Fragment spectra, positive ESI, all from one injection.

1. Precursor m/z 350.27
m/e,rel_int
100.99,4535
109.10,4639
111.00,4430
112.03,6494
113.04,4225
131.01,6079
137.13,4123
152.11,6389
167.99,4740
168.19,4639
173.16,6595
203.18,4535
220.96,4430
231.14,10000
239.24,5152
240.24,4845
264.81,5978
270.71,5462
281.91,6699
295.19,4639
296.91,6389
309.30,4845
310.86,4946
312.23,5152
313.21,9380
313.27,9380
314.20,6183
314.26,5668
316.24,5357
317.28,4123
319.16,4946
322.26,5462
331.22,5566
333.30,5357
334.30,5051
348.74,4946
Best ion formula, uncertain: C21H36NO3+. A better scan would help confirm this. Eluted at 7.8 min.

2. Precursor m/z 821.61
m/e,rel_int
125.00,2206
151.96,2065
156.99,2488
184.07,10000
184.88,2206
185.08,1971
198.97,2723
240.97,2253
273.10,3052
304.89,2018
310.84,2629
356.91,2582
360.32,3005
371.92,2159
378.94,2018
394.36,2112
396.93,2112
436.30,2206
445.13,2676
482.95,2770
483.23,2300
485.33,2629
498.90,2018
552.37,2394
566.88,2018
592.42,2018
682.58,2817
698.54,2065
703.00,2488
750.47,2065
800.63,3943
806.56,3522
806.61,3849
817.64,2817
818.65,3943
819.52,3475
Fragments: 483.23 C23H36N2O7P+, 394.36 C25H48NO2+, 360.32 C24H42NO+. Tentatively the lipid SM 42:6;O3 (C47H85N2O7P, [M+H]+). Eluted at 10.1 min.

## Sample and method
Species named by the depositors: Homo sapiens
Mass spectrometer: maXis
Preparation in this study: Samples extracted with ethyl acetate or methanol; analysed by LC-MS/MS on a maXis qTOF instrument.
Run details: clinical group: cystic fibrosis
Study: Lung cysticFibrosis tandemMS
MassIVE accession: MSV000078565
